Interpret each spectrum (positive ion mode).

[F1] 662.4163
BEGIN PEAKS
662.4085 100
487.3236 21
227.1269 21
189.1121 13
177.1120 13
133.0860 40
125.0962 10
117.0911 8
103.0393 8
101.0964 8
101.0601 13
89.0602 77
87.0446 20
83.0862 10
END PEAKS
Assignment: By mass alone: 103.0393 C4H7O3+, 101.0601 C5H9O2+, 89.0602 C4H9O2+, 87.0446 C4H7O2+, 83.0862 C6H11+. Possible markers: 89.0602 (polyethylene glycol unit). Observed at 4.4 min.

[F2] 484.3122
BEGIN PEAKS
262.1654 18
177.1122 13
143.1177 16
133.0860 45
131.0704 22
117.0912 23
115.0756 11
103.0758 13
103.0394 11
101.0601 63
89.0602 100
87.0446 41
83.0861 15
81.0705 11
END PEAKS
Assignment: Best ion formula, uncertain: C22H46NO10+. (p = 0.58). Observed at 4.3 min.
Peak formulas, by exact mass: 81.0705 = C6H9+; 83.0861 = C6H11+; 87.0446 = C4H7O2+; 89.0602 = C4H9O2+; 101.0601 = C5H9O2+; 103.0394 = C4H7O3+; 103.0758 = C5H11O2+; 115.0756 = C6H11O2+; 117.0912 = C6H13O2+; 131.0704 = C6H11O3+; 262.1654 = C12H24NO5+

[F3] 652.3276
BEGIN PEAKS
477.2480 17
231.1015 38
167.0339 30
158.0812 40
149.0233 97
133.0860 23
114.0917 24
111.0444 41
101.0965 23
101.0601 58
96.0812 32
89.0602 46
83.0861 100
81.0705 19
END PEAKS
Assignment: Best ion formula, uncertain: C29H46N7O10+. The call may need more than this one scan. (p = 0.54). Observed at 5.1 min.
Peak formulas, by exact mass: 81.0705 = C6H9+; 83.0861 = C6H11+; 89.0602 = C4H9O2+; 96.0812 = C6H10N+; 101.0601 = C5H9O2+; 101.0965 = C6H13O+; 111.0444 = C6H7O2+; 114.0917 = C6H12NO+; 149.0233 = C8H5O3+; 158.0812 = C7H12NO3+; 167.0339 = C8H7O4+; 231.1015 = C14H15O3+

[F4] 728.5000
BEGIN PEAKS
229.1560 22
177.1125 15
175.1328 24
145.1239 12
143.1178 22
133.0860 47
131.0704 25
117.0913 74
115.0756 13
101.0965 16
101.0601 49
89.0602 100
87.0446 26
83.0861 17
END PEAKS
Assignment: By mass alone: 101.0965 C6H13O+, 101.0601 C5H9O2+, 89.0602 C4H9O2+, 87.0446 C4H7O2+, 83.0861 C6H11+. Possible markers: 89.0602 (polyethylene glycol unit). Observed at 4.5 min.

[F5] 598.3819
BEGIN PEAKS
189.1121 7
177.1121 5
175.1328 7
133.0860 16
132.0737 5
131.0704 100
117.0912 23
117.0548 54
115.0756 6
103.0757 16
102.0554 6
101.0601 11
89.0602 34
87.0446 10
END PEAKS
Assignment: By mass alone: 117.0548 C5H9O3+, 102.0554 C4H8NO2+, 101.0601 C5H9O2+, 89.0602 C4H9O2+, 87.0446 C4H7O2+. Possible markers: 89.0602 (polyethylene glycol unit). Ranked ion formulas (unconfirmed): C28H56NO12+ (90% of fragment height). Observed at 4.3 min.

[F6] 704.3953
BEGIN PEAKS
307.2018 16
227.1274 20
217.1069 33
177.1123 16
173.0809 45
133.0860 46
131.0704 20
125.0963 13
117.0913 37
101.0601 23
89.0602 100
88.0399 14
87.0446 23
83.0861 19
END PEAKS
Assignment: By mass alone: 101.0601 C5H9O2+, 89.0602 C4H9O2+, 88.0399 C3H6NO2+, 87.0446 C4H7O2+, 83.0861 C6H11+. Possible markers: 89.0602 (polyethylene glycol unit). Observed at 4.5 min.

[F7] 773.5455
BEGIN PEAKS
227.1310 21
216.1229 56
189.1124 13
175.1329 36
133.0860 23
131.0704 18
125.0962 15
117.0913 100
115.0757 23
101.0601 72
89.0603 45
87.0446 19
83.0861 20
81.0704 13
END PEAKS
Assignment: By mass alone: 101.0601 C5H9O2+, 89.0603 C4H9O2+, 87.0446 C4H7O2+, 83.0861 C6H11+, 81.0704 C6H9+. Possible markers: 89.0603 (polyethylene glycol unit). Observed at 4.9 min.

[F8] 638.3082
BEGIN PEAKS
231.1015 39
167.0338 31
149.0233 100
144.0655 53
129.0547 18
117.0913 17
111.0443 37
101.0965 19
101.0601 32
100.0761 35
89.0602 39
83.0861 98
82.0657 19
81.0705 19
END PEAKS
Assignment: By mass alone: 144.0655 C6H10NO3+, 101.0965 C6H13O+, 101.0601 C5H9O2+, 100.0761 C5H10NO+, 89.0602 C4H9O2+, 83.0861 C6H11+, 82.0657 C5H8N+, 81.0705 C6H9+. Possible markers: 89.0602 (polyethylene glycol unit). Ranked ion formulas (unconfirmed): C32H49NO10P+ (100% of fragment height). Observed at 5.0 min.

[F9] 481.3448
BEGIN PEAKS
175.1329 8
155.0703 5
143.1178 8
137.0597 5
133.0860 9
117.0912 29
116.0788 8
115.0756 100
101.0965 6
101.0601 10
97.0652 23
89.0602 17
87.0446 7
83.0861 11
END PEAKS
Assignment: By mass alone: 101.0601 C5H9O2+, 97.0652 C6H9O+, 89.0602 C4H9O2+, 87.0446 C4H7O2+, 83.0861 C6H11+. Possible markers: 89.0602 (polyethylene glycol unit). Ranked ion formulas (unconfirmed): C27H49N2O3S+ (93% of fragment height); C28H50O4P+ (91% of fragment height). Observed at 4.1 min.

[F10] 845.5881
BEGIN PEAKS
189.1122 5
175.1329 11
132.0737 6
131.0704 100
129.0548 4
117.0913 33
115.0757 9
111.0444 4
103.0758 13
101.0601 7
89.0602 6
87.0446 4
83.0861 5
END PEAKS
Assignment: By mass alone: 103.0758 C5H11O2+, 101.0601 C5H9O2+, 89.0602 C4H9O2+, 83.0861 C6H11+. Observed at 5.2 min.

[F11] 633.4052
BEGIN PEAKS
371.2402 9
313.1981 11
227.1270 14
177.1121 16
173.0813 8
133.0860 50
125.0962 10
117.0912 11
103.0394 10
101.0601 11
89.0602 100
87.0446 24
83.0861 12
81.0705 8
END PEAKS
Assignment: By mass alone: 103.0394 C4H7O3+, 101.0601 C5H9O2+, 89.0602 C4H9O2+, 87.0446 C4H7O2+, 83.0861 C6H11+, 81.0705 C6H9+. Possible markers: 89.0602 (polyethylene glycol unit). Observed at 4.1 min.

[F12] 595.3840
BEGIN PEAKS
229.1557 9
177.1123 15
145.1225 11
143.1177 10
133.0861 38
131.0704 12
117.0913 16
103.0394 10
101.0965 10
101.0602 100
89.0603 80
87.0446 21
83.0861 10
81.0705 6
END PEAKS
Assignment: Ranked ion formulas (unconfirmed): C33H55O9+ (92% of fragment height). Assuming C33H55O9+: assigned ions: 145.1225 C8H17O2+, 131.0704 C6H11O3+, 117.0913 C6H13O2+, 103.0394 C4H7O3+, 101.0965 C6H13O+, 101.0602 C5H9O2+, 87.0446 C4H7O2+, 83.0861 C6H11+, 81.0705 C6H9+. Observed at 4.4 min.

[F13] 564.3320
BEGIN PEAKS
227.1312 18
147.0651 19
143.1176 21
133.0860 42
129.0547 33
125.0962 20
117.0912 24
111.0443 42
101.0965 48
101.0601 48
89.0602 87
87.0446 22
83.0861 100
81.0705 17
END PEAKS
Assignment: By mass alone: 101.0965 C6H13O+, 101.0601 C5H9O2+, 89.0602 C4H9O2+, 87.0446 C4H7O2+, 83.0861 C6H11+, 81.0705 C6H9+. Possible markers: 89.0602 (polyethylene glycol unit). Observed at 4.9 min.

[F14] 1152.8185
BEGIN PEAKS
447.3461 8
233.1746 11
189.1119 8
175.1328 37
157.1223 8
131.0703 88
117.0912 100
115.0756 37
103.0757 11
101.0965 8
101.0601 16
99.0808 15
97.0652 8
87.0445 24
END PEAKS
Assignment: By mass alone: 101.0965 C6H13O+, 99.0808 C6H11O+, 97.0652 C6H9O+, 87.0445 C4H7O2+. Observed at 5.7 min.

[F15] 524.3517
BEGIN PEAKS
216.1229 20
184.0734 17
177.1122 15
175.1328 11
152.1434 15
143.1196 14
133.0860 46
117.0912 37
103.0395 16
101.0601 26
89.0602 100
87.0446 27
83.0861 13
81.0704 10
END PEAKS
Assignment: By mass alone: 152.1434 C10H18N+, 103.0395 C4H7O3+, 101.0601 C5H9O2+, 89.0602 C4H9O2+, 87.0446 C4H7O2+, 83.0861 C6H11+, 81.0704 C6H9+. Possible markers: 89.0602 (polyethylene glycol unit). Observed at 3.9 min.

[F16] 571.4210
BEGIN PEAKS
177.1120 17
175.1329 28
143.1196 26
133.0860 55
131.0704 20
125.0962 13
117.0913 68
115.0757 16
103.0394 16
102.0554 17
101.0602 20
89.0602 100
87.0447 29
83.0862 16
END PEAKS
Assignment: By mass alone: 103.0394 C4H7O3+, 102.0554 C4H8NO2+, 101.0602 C5H9O2+, 89.0602 C4H9O2+, 87.0447 C4H7O2+, 83.0862 C6H11+. Possible markers: 89.0602 (polyethylene glycol unit). Observed at 4.0 min.

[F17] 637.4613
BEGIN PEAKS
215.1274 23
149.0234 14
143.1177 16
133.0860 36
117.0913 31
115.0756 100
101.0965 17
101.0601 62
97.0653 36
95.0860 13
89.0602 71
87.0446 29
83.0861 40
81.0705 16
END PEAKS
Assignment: By mass alone: 101.0601 C5H9O2+, 97.0653 C6H9O+, 95.0860 C7H11+, 89.0602 C4H9O2+, 87.0446 C4H7O2+, 83.0861 C6H11+, 81.0705 C6H9+. Possible markers: 89.0602 (polyethylene glycol unit). Observed at 4.9 min.

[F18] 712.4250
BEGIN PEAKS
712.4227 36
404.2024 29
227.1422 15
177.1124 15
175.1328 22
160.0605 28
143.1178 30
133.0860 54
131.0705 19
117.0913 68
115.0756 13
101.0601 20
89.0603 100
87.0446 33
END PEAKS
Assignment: By mass alone: 101.0601 C5H9O2+, 89.0603 C4H9O2+, 87.0446 C4H7O2+. Possible markers: 89.0603 (polyethylene glycol unit). Observed at 4.0 min.

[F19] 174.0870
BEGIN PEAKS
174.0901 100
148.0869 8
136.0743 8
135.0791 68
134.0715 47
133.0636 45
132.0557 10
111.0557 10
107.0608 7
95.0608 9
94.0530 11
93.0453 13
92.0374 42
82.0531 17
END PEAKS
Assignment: By mass alone: 111.0557 C5H7N2O+, 107.0608 C6H7N2+, 95.0608 C5H7N2+. Observed at 7.5 min.

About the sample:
Listed for the study as a whole: Homo sapiens, environmental samples
MS platform: Orbitrap (Q-Exactive)
Preparation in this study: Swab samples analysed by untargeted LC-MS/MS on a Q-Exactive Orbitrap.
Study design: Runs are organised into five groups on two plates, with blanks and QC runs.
Material: swab
